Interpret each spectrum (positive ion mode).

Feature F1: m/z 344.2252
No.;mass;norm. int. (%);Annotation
1;89.059;13;C4H9O2+
2;105.032;100;C7H5O+
3;106.036;11;
4;123.043;3;
5;133.083;6;
6;153.051;2;
7;163.035;3;
8;163.074;98;C10H11O2+
9;164.076;15;
10;217.070;2;
11;231.055;3;
12;243.049;4;
13;261.065;3;
14;293.146;2;
-> Likely heptaethylene glycol, OCCOCCOCCOCCOCCOCCOCCO (C14H30O8, [M+NH4]+). Class: Organooxygen compounds. This scan alone may not settle the call. (p = 0.79). tR 2.6 min.
Structure candidates for C14H30O8 [M+NH4]+, most likely first: heptaethylene glycol, OCCOCCOCCOCCOCCOCCOCCO, p=79%; none of these, p=21%

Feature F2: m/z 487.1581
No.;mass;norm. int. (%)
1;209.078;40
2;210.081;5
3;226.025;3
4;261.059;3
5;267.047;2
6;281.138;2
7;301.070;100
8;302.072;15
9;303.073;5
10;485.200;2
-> Candidate ion formulas, none certain: C18H32O13P+, score 0.10. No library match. tR 2.7 min.

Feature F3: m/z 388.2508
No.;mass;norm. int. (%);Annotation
1;87.043;4;
2;89.058;100;C4H9O2+
3;90.063;4;
4;105.030;2;
5;107.068;2;
6;131.070;2;
7;133.085;90;C6H13O3+
8;134.087;5;
9;137.058;2;
10;175.096;2;
11;177.111;23;C8H17O4+
12;178.118;3;
13;197.010;3;
14;215.019;4;
15;215.057;3;
16;221.135;4;
17;233.072;3;
18;239.148;3;
19;283.171;2;
20;327.196;3;
21;371.225;6;C16H35O9+ (loss of NH3)
22;372.226;3;
-> Likely Octaethylene glycol, OCCOCCOCCOCCOCCOCCOCCOCCO (C16H34O9, [M+NH4]+). Class: Organooxygen compounds. (p = 0.87). tR 2.8 min.
Structure candidates for C16H34O9 [M+NH4]+, most likely first: Octaethylene glycol, OCCOCCOCCOCCOCCOCCOCCOCCO, p=87%; none of these, p=13%

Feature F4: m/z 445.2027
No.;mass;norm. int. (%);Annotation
1;111.044;9;C6H7O2+
2;137.094;7;C9H13O+
3;147.079;6;C10H11O+
4;149.059;7;C9H9O2+
5;159.076;11;
6;159.115;7;C12H15+
7;175.076;8;C11H11O2+
8;187.112;10;C13H15O+
9;189.089;12;C12H13O2+
10;193.084;20;C11H13O3+
11;197.011;6;
12;199.110;7;C14H15O+
13;211.111;6;C15H15O+
14;217.121;7;C14H17O2+
15;229.120;11;C15H17O2+
16;233.075;40;
17;234.080;6;
18;239.122;11;
19;247.131;19;C15H19O3+
20;261.113;6;
21;265.141;100;C15H21O4+
22;266.146;11;
-> Tentatively dihydrophaseic acid 4-O-glucoside, CC(C=CC1(O)C2(C)COC1(C)CC(OC1OC(CO)C(O)C(O)C1O)C2)=CC(=O)O or a related isomer (C21H32O10, [M+H]+). Class: Prenol lipids. (p = 0.67). tR 2.9 min.
Structure candidates for C21H32O10 [M+H]+, most likely first: dihydrophaseic acid 4-O-glucoside, CC(C=CC1(O)C2(C)COC1(C)CC(OC1OC(CO)C(O)C(O)C1O)C2)=CC(=O)O, p=67%; CC1C2(OC3OC(CO)C(O)C(O)C3O)CC34CC(=O)OC3(CC(O)C4C)C1(C)CO2, p=9%; none of these, p=24%

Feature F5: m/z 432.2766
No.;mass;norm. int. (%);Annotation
1;87.044;4;
2;89.059;68;C4H9O2+
3;90.063;4;
4;105.034;8;C7H5O+
5;107.070;4;
6;133.049;3;
7;133.085;100;C6H13O3+
8;134.086;3;
9;135.082;4;
10;149.060;10;C9H9O2+
11;151.040;4;
12;177.111;36;C8H17O4+
13;178.116;4;
14;213.043;3;
15;221.137;4;C10H21O5+
16;231.050;7;
17;233.073;5;
18;249.064;4;
19;261.079;4;C7H17O10+
20;285.065;5;
21;327.195;3;
22;415.248;17;C18H39O10+ (loss of NH3)
-> Likely Nonaethylene glycol, OCCOCCOCCOCCOCCOCCOCCOCCOCCO (C18H38O10, [M+NH4]+). Class: Organooxygen compounds. (p = 0.78). tR 3.0 min.
Structure candidates for C18H38O10 [M+NH4]+, most likely first: Nonaethylene glycol, OCCOCCOCCOCCOCCOCCOCCOCCOCCO, p=78%; none of these, p=22%

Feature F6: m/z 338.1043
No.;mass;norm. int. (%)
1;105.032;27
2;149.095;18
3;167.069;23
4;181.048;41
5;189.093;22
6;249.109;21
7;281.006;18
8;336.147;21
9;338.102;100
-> Tentatively Diethylene glycol dibenzoate, O=C(OCCOCCOC(=O)c1ccccc1)c1ccccc1 (C18H18O5, [M+Na]+). The selected precursor is its M+1 isotope peak. (p = 0.53). tR 3.1 min.

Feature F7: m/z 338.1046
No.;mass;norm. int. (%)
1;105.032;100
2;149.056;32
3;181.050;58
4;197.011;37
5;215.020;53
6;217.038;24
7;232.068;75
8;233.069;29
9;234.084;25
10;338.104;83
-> Tentatively Diethylene glycol dibenzoate, O=C(OCCOCCOC(=O)c1ccccc1)c1ccccc1 (C18H18O5, [M+Na]+). The selected precursor is its M+1 isotope peak. (p = 0.63). tR 3.2 min.

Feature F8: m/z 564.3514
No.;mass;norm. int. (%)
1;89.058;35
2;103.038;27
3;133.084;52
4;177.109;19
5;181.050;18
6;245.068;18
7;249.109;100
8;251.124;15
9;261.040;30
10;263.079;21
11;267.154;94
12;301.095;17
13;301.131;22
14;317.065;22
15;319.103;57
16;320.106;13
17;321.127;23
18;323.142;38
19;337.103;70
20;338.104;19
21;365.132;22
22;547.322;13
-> Likely dodecaethylene glycol, OCCOCCOCCOCCOCCOCCOCCOCCOCCOCCOCCOCCO or a close isomer (C24H50O13, [M+NH4]+). tR 3.3 min.

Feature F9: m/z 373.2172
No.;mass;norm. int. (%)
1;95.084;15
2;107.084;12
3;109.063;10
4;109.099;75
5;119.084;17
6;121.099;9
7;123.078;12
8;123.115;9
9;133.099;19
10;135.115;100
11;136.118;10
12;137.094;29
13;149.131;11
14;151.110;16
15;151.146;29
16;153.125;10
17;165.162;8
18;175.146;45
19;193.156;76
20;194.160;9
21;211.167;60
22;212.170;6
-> Candidate ion formulas, none certain: C26H29O2+, score 0.52. Assuming C26H29O2+: main product ions: 193.156 C13H21O+, 175.146 C13H19+, 165.162 C12H21+, 153.125 C10H17O+, 151.146 C11H19+, 151.110 C10H15O+, 149.131 C11H17+, 137.094 C9H13O+, 135.115 C10H15+, 133.099 C10H13+, 123.115 C9H15+, 123.078 C8H11O+, 121.099 C9H13+, 119.084 C9H11+, 109.099 C8H13+, 109.063 C7H9O+, 107.084 C8H11+, 95.084 C7H11+. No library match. tR 3.6 min.

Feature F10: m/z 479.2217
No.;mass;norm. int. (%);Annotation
1;107.048;100;C7H7O+
2;108.050;8;
3;131.047;4;
4;133.063;23;C9H9O+
5;145.060;5;
6;147.078;21;C10H11O+
7;149.057;7;C9H9O2+
8;161.093;9;
9;173.057;4;
10;173.095;2;
11;187.110;27;C13H15O+
12;188.115;4;
13;211.075;2;
14;225.144;2;
15;233.077;5;C13H13O4+
16;267.152;3;
17;269.105;2;
18;279.132;2;
19;281.149;13;C19H21O2+
20;282.156;2;
21;299.157;2;
22;479.224;3;precursor
-> Tentatively OCC1OC(OC(CCc2ccc(O)cc2)CC(O)CCc2ccc(O)cc2)C(O)C(O)C1O or a related isomer (C25H34O9, [M+H]+). (p = 0.51). tR 3.6 min.
Structure candidates for C25H34O9 [M+H]+, most likely first: OCC1OC(OC(CCc2ccc(O)cc2)CC(O)CCc2ccc(O)cc2)C(O)C(O)C1O, p=24%; none of these, p=76%

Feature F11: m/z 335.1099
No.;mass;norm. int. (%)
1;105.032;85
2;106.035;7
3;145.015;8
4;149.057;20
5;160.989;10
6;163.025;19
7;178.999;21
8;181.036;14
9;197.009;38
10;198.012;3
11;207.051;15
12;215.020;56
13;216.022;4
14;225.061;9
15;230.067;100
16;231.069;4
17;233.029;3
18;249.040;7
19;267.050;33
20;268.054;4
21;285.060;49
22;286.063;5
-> Reads as metal adduct ion. (p = 0.52). tR 3.7 min.

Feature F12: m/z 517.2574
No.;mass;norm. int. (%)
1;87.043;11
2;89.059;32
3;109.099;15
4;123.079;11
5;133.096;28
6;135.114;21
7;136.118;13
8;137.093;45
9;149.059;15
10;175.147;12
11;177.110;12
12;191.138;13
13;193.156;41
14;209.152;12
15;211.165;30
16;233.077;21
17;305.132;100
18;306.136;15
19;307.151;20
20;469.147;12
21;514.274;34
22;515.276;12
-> Ion formula probably C25H39O11+. The selected precursor is its M+2 isotope peak. tR 3.9 min.

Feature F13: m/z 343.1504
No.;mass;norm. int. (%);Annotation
1;95.085;4;
2;97.060;2;
3;105.032;98;C7H5O+
4;106.036;5;
5;107.086;4;
6;109.062;4;
7;125.094;2;
8;127.112;3;
9;133.100;3;
10;135.078;3;
11;137.057;3;
12;139.074;3;
13;143.085;2;
14;149.093;3;
15;153.088;4;
16;163.073;100;C10H11O2+
17;163.113;2;
18;164.077;13;
19;181.045;5;
20;197.009;4;
21;215.017;4;
22;283.017;2;
-> Tentatively Di(propylene glycol) dibenzoate, CC(COCC(C)OC(=O)c1ccccc1)OC(=O)c1ccccc1 (C20H22O5, [M+H]+). Class: Benzene and substituted derivatives. (p = 0.58). tR 3.9 min.
Structure candidates for C20H22O5 [M+H]+, most likely first: Di(propylene glycol) dibenzoate, CC(COCC(C)OC(=O)c1ccccc1)OC(=O)c1ccccc1, p=58%; 2-(2-benzoyloxypropoxy)propyl benzoate, CC(COC(=O)c1ccccc1)OCC(C)OC(=O)c1ccccc1, p=11%; 3-(3-benzoyloxypropoxy)propyl benzoate, O=C(OCCCOCCCOC(=O)c1ccccc1)c1ccccc1, p=10%; 2-(1-benzoyloxypropan-2-yloxy)propyl benzoate, CC(COC(=O)c1ccccc1)OC(C)COC(=O)c1ccccc1, p=9%; none of these, p=12%

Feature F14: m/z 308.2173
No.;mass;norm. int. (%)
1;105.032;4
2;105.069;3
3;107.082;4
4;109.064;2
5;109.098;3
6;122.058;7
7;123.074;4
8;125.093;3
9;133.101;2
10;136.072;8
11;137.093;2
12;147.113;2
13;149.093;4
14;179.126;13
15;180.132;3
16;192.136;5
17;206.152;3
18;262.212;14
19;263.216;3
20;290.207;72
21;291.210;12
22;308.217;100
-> Mass differences fit H2O to 290.207, CH2O2 to 262.212. No formula scored well. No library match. tR 4.3 min.

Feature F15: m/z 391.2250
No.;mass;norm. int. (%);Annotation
1;83.083;57;C6H11+
2;93.068;17;C7H9+
3;97.099;40;C7H13+
4;105.032;18;C7H5O+
5;107.084;35;C8H11+
6;111.077;23;
7;125.094;100;C8H13O+
8;129.089;24;C7H13O2+
9;139.073;17;C8H11O2+
10;149.058;21;C9H9O2+
11;157.087;19;C8H13O3+
12;171.099;36;
13;189.109;64;C10H15F2O+
14;203.123;34;
15;213.108;22;
16;215.020;39;
17;217.139;23;C12H19F2O+
18;227.125;63;
19;231.120;31;
20;245.134;93;C13H19F2O2+
21;373.219;32;C20H31F2O4+ (loss of H2O)
22;389.188;37;
-> Likely Lubiprostone, CCCCC(F)(F)C1(O)CCC2C(CC(=O)C2CCCCCCC(=O)O)O1 or a close isomer (C20H32F2O5, [M+H]+). This scan alone may not settle the call. (p = 0.77). tR 4.4 min.
Structure candidates for C20H32F2O5 [M+H]+, most likely first: Lubiprostone, CCCCC(F)(F)C1(O)CCC2C(CC(=O)C2CCCCCCC(=O)O)O1, p=10%; none of these, p=90%

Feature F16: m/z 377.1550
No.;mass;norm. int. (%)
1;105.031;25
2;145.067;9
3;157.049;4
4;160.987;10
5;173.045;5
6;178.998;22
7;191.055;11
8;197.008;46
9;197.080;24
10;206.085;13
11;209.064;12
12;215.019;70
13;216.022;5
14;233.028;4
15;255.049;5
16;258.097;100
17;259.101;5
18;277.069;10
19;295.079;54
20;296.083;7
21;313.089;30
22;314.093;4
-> Candidate ion formulas, none certain: C15H25N2O9+, score 0.33. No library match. tR 4.6 min.

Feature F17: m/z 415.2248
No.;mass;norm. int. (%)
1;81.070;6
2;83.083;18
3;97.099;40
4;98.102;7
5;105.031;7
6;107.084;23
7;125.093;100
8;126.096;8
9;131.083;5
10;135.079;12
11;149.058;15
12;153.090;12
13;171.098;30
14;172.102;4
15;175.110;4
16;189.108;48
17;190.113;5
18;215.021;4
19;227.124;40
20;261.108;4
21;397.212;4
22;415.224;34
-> Small ions: 97.099 C7H13+, 83.083 C6H11+. No formula scored well. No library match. tR 4.8 min.

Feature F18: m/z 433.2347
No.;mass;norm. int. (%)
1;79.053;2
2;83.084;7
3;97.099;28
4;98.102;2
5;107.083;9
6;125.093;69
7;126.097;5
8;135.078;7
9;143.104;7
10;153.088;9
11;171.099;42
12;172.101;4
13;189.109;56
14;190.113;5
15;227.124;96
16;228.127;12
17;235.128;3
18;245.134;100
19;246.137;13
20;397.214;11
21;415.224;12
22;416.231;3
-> Mass differences fit H2O to 415.224, 2 H2O to 397.214. Small ions: 97.099 C7H13+, 83.084 C6H11+. No formula scored well. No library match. tR 4.8 min.

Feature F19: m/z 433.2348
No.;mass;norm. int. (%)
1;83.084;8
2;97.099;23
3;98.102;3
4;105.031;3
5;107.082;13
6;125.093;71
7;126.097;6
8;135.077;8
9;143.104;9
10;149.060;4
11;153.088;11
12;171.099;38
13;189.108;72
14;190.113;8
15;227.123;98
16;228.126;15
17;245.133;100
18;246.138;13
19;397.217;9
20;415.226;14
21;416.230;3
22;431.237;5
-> Small ions: 97.099 C7H13+, 83.084 C6H11+. No formula scored well. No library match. tR 4.8 min.

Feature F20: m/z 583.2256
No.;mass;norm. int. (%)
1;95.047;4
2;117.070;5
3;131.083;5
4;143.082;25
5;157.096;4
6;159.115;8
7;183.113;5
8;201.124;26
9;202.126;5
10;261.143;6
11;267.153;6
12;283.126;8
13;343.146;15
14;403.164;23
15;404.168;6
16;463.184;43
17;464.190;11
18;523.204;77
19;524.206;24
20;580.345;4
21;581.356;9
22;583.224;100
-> Mass differences fit C2H4O2 to 523.204, C6H12O6 to 403.164. No formula scored well. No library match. tR 5.0 min.

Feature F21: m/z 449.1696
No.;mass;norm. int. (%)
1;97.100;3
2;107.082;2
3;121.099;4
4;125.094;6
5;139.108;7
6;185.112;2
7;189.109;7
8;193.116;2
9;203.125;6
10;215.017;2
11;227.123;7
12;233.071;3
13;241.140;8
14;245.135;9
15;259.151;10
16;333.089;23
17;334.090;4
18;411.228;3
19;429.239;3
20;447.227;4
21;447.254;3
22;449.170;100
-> Small ions: 97.100 C7H13+. No formula scored well. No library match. tR 5.0 min.

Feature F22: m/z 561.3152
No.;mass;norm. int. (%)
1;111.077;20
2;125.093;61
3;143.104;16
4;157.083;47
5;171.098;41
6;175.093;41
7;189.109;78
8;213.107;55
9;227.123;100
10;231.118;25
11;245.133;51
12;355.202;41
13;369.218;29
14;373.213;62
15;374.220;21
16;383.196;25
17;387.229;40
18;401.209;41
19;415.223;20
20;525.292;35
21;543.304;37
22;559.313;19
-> Mass differences fit H2O to 543.304, 2 H2O to 525.292. Candidate ion formulas, none certain: C25H45N4O10+, score 0.11. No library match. tR 5.5 min.

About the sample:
Species: Homo sapiens
Mass spectrometer: maXis
Preparation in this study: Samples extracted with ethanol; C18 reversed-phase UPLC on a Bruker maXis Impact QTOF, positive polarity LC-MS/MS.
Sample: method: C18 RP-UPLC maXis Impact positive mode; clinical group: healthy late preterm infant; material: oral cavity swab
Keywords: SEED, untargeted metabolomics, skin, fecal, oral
